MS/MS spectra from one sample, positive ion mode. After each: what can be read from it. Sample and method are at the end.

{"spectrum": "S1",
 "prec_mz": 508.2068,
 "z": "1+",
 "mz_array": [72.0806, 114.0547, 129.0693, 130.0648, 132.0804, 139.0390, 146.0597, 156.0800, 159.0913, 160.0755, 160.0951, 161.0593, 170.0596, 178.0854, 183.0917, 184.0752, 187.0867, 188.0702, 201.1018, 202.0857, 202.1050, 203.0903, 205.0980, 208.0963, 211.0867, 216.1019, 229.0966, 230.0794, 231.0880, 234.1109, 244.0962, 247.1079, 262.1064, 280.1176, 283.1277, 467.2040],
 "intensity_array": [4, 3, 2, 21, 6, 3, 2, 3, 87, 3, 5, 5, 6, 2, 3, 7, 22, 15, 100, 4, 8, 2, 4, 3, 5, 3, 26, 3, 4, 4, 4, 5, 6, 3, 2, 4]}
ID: Tentative composition C27H30N3O7+. RT = 4.3 min.
Fragment ions: 130.0648: C9H8N+; 132.0804: C9H10N+; 159.0913: C10H11N2+; 161.0593: C10H9O2+; 170.0596: C11H8NO+; 184.0752: C12H10NO+; 187.0867: C11H11N2O+; 188.0702: C11H10NO2+; 201.1018: C12H13N2O+; 211.0867: C13H11N2O+; 229.0966: C13H13N2O2+; 247.1079: C13H15N2O3+; 262.1064: C14H16NO4+

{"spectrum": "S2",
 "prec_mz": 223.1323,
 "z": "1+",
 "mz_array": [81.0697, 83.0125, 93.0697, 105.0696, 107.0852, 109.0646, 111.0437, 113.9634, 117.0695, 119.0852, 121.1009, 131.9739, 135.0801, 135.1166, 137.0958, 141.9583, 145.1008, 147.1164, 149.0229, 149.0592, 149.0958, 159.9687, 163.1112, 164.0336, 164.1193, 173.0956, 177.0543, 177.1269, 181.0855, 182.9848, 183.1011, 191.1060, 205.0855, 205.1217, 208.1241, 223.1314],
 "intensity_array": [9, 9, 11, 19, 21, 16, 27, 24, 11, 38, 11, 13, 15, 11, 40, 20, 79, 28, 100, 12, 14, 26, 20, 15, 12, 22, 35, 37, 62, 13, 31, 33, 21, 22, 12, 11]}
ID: C13H19O3+; most likely C13H18O3 as [M+H]+. No structure assigned. RT = 5.3 min.
Fragment ions: 81.0697: C6H9+; 83.0125: C4H3O2+; 93.0697: C7H9+; 105.0696: C8H9+; 107.0852: C8H11+; 109.0646: C7H9O+; 111.0437: C6H7O2+; 117.0695: C9H9+; 119.0852: C9H11+; 121.1009: C9H13+; 135.0801: C9H11O+; 135.1166: C10H15+; 137.0958: C9H13O+; 145.1008: C11H13+; 147.1164: C11H15+; 149.0592: C9H9O2+; 149.0958: C10H13O+; 163.1112: C11H15O+; 164.1193: C11H16O+•; 173.0956: C12H13O+; 177.1269: C12H17O+; 181.0855: C10H13O3+; 183.1011: C10H15O3+; 191.1060: C12H15O2+; 205.1217: C13H17O2+; 223.1314: C13H19O3+ precursor

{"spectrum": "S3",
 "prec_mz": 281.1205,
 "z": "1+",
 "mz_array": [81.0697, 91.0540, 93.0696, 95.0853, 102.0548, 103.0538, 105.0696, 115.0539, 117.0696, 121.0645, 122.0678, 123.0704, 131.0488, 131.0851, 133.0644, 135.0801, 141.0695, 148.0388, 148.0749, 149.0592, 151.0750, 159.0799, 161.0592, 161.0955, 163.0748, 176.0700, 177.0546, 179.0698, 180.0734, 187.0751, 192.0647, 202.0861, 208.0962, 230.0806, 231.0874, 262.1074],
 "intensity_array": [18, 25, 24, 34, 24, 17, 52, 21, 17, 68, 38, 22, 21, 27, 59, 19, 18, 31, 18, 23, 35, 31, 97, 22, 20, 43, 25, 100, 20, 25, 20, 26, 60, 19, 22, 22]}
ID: Small ions: 151.0750 C9H11O2+, 135.0801 C9H11O+, 131.0851 C10H11+, 121.0645 C8H9O+, 117.0696 C9H9+, 115.0539 C9H7+, 105.0696 C8H9+, 103.0538 C8H7+, 102.0548 C4H8NO2+, 95.0853 C7H11+, 93.0696 C7H9+, 91.0540 C7H7+, 81.0697 C6H9+. RT = 4.9 min

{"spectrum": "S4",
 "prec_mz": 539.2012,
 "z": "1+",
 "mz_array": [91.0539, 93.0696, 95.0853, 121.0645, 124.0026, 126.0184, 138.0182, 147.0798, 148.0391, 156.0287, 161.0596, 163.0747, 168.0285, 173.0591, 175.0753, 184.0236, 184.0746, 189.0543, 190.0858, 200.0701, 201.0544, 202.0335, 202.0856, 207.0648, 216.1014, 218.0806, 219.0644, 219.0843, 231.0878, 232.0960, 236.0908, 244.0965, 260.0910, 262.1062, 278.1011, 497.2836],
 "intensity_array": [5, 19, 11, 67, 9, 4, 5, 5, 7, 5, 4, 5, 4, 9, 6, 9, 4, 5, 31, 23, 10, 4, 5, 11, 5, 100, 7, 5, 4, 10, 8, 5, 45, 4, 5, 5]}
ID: Tentative formulas, best first: C28H31N2O9+ 0.49. Small ions: 121.0645 C8H9O+, 95.0853 C7H11+, 93.0696 C7H9+, 91.0539 C7H7+. RT = 5.4 min

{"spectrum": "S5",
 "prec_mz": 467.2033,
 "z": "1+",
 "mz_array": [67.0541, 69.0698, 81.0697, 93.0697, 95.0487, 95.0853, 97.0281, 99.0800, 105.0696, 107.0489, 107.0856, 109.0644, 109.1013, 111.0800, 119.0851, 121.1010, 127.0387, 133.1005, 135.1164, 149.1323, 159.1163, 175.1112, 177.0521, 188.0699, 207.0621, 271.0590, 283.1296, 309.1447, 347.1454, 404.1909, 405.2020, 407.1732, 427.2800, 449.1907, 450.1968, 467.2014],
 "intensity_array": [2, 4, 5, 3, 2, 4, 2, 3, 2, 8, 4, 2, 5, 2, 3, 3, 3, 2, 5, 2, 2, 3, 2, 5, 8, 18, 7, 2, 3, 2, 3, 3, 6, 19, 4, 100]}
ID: Tentative composition C25H32NaO7+. RT = 4.5 min.
Fragment ions: 67.0541: C5H7+; 69.0698: C5H9+; 81.0697: C6H9+; 93.0697: C7H9+; 95.0487: C6H7O+; 95.0853: C7H11+; 97.0281: C5H5O2+; 99.0800: C6H11O+; 105.0696: C8H9+; 107.0489: C7H7O+; 107.0856: C8H11+; 109.0644: C7H9O+; 109.1013: C8H13+; 111.0800: C7H11O+; 119.0851: C9H11+; 121.1010: C9H13+; 127.0387: C6H7O3+; 133.1005: C10H13+; 135.1164: C10H15+; 149.1323: C11H17+; 159.1163: C12H15+; 175.1112: C12H15O+; 177.0521: C8H10NaO3+; 207.0621: C9H12NaO4+; 271.0590: C15H11O5+; 283.1296: C16H20NaO3+; 309.1447: C18H22NaO3+; 347.1454: C17H24NaO6+; 405.2020: C24H30NaO4+; 449.1907: C25H30NaO6+; 467.2014: C25H32NaO7+ precursor

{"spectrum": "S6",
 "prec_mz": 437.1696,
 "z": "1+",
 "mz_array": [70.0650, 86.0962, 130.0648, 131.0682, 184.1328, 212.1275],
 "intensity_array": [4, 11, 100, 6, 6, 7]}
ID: Tentative formulas, best first: C24H25N2O6+ 0.82. Top candidate: [M+H]+ of C24H24N2O6. Assuming C24H25N2O6+: peaks explained: 212.1275 C11H18NO3+, 184.1328 C10H18NO2+, 130.0648 C9H8N+, 86.0962 C5H12N+. RT = 4.4 min

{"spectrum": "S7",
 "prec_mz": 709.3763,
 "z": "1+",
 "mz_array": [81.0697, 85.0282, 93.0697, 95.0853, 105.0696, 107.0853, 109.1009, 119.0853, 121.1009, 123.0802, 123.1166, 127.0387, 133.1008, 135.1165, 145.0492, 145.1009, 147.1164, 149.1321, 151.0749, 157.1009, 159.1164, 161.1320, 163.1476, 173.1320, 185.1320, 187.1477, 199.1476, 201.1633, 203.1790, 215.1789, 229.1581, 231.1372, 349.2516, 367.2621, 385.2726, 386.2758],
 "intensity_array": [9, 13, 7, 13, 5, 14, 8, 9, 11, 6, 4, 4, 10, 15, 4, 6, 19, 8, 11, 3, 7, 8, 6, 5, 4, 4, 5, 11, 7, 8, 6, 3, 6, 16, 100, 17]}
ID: Tentative formulas, best first: C37H57O13+ 0.62. Top candidate: [M+H]+ of C37H56O13. Assuming C37H57O13+: fragments: 385.2726 C25H37O3+, 367.2621 C25H35O2+, 349.2516 C25H33O+, 229.1581 C16H21O+, 215.1789 C16H23+, 203.1790 C15H23+, 201.1633 C15H21+, 199.1476 C15H19+, 185.1320 C14H17+, 173.1320 C13H17+, 163.1476 C12H19+, 161.1320 C12H17+, 159.1164 C12H15+, 151.0749 C9H11O2+, 149.1321 C11H17+, 147.1164 C11H15+, 145.1009 C11H13+, 145.0492 C6H9O4+, 135.1165 C10H15+, 133.1008 C10H13+, 123.1166 C9H15+, 123.0802 C8H11O+, 121.1009 C9H13+, 119.0853 C9H11+, 109.1009 C8H13+, 107.0853 C8H11+, 105.0696 C8H9+, 95.0853 C7H11+, 93.0697 C7H9+, 85.0282 C4H5O2+, 81.0697 C6H9+. Neutral losses: C12H20O10 to 385.2726. RT = 4.7 min

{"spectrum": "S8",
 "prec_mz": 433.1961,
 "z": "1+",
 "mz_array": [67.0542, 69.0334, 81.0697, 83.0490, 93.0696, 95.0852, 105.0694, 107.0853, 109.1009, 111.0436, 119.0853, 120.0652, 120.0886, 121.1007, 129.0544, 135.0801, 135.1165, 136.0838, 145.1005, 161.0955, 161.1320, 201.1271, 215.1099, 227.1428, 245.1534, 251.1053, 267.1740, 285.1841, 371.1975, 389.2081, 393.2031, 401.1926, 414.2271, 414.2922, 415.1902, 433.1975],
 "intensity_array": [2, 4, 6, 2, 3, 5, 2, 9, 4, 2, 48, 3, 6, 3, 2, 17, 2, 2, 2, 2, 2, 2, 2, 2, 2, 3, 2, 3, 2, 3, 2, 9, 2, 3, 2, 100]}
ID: Tentative formulas, best first: C22H29N2O7+ 0.33. Small ions: 135.0801 C9H11O+, 121.1007 C9H13+, 120.0652 C4H10NO3+, 119.0853 C9H11+, 109.1009 C8H13+, 107.0853 C8H11+, 95.0852 C7H11+, 93.0696 C7H9+, 81.0697 C6H9+, 69.0334 C4H5O+. RT = 5.6 min

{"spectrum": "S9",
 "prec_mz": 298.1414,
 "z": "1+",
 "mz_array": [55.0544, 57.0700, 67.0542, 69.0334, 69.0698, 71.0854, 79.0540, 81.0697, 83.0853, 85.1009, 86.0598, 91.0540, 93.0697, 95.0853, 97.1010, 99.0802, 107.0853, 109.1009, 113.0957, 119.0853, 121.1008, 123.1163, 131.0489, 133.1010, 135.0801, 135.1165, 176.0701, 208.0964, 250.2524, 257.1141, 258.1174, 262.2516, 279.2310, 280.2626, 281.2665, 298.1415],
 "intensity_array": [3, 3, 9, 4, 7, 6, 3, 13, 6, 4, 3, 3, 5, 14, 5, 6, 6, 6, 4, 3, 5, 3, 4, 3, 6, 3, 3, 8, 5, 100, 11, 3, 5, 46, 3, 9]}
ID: Small ions: 135.0801 C9H11O+, 109.1009 C8H13+, 107.0853 C8H11+, 99.0802 C6H11O+, 95.0853 C7H11+, 83.0853 C6H11+, 81.0697 C6H9+, 71.0854 C5H11+, 69.0698 C5H9+, 67.0542 C5H7+. RT = 5.8 min

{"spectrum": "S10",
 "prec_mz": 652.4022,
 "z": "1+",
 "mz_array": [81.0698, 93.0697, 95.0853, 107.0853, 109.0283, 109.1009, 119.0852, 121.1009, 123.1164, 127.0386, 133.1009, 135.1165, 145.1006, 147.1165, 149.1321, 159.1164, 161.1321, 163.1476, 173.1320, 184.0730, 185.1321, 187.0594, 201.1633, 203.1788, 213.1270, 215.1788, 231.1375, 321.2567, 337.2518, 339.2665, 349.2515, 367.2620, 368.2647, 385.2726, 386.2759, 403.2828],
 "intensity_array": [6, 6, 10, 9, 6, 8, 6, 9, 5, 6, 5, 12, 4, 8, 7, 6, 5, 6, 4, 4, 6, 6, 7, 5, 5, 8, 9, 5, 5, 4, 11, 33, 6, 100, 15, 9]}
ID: Tentative formulas, best first: C35H58NO10+ 0.15. Small ions: 163.1476 C12H19+, 161.1321 C12H17+, 159.1164 C12H15+, 149.1321 C11H17+, 147.1165 C11H15+, 135.1165 C10H15+, 127.0386 C6H7O3+, 121.1009 C9H13+, 119.0852 C9H11+, 109.1009 C8H13+, 109.0283 C6H5O2+, 107.0853 C8H11+, 95.0853 C7H11+, 93.0697 C7H9+, 81.0698 C6H9+. RT = 5.3 min

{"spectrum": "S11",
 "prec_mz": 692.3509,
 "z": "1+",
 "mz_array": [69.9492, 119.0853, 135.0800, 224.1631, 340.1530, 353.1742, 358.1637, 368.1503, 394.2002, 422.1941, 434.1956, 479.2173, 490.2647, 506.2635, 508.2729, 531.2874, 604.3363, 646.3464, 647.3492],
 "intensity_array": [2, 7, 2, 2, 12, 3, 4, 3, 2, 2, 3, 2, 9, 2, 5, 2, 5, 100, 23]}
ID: Neutral losses: CH2O2 to 646.3464. Small ions: 119.0853 C9H11+. RT = 5.8 min

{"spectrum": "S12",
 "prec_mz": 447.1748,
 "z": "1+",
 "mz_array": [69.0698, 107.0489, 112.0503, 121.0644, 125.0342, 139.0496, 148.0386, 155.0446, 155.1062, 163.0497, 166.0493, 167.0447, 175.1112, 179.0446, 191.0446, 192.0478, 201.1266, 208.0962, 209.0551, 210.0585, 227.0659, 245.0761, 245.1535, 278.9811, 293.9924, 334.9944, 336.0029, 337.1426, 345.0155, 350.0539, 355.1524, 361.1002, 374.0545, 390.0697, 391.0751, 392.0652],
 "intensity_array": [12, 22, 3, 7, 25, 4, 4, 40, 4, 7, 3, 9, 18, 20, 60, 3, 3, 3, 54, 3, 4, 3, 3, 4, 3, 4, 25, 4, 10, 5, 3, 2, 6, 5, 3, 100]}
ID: Small ions: 155.0446 C6H7N2O3+, 125.0342 C5H5N2O2+, 121.0644 C8H9O+, 107.0489 C7H7O+, 69.0698 C5H9+. RT = 4.5 min

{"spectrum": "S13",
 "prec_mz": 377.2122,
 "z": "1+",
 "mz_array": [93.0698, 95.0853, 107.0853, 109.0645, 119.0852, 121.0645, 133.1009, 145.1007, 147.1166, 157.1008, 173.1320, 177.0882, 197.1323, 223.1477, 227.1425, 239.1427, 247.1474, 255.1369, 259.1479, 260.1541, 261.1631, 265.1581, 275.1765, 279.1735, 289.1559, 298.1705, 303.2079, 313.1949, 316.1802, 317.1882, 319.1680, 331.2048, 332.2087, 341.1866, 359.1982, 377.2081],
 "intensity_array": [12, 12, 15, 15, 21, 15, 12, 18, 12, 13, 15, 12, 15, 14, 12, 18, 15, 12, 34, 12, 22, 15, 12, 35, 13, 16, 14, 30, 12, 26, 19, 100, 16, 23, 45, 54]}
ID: Small ions: 173.1320 C13H17+, 157.1008 C12H13+, 147.1166 C11H15+, 145.1007 C11H13+, 133.1009 C10H13+, 121.0645 C8H9O+, 119.0852 C9H11+, 109.0645 C7H9O+, 107.0853 C8H11+, 95.0853 C7H11+, 93.0698 C7H9+. RT = 4.8 min

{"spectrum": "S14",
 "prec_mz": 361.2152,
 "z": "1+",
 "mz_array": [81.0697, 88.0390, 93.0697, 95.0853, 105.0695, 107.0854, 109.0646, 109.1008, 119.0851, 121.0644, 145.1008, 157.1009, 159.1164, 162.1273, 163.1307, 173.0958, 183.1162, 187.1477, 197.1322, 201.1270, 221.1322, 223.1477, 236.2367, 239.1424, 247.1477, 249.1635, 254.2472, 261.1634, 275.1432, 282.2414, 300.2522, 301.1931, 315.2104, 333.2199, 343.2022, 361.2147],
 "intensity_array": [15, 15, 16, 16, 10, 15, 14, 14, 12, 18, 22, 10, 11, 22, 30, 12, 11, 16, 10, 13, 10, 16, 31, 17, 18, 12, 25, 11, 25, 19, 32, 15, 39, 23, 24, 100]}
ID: Neutral losses: CO to 333.2199, CH2O2 to 315.2104, C2H4O2 to 301.1931. Small ions: 162.1273 C11H16N+, 159.1164 C12H15+, 157.1009 C12H13+, 145.1008 C11H13+, 121.0644 C8H9O+, 119.0851 C9H11+, 109.1008 C8H13+, 109.0646 C7H9O+, 107.0854 C8H11+, 105.0695 C8H9+, 95.0853 C7H11+, 93.0697 C7H9+, 88.0390 C3H6NO2+, 81.0697 C6H9+. RT = 5.1 min

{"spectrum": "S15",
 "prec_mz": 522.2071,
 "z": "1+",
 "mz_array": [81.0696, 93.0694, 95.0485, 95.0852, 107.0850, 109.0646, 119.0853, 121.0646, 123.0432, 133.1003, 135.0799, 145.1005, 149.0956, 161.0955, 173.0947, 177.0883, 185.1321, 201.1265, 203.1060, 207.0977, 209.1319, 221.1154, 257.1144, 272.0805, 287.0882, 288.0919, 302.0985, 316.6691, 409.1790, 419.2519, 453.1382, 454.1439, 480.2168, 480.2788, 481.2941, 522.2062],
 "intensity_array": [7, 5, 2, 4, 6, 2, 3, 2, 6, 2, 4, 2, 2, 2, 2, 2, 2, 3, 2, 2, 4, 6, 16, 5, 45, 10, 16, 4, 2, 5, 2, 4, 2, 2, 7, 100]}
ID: Small ions: 135.0799 C9H11O+, 119.0853 C9H11+, 107.0850 C8H11+, 95.0852 C7H11+, 93.0694 C7H9+, 81.0696 C6H9+. RT = 5.6 min

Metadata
Sample origin: Alternaria
Instrument: Q Exactive
Sample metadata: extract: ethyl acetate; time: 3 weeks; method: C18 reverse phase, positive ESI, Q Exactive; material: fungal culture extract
Dataset: Chemical and Genetic Fungal Diversity
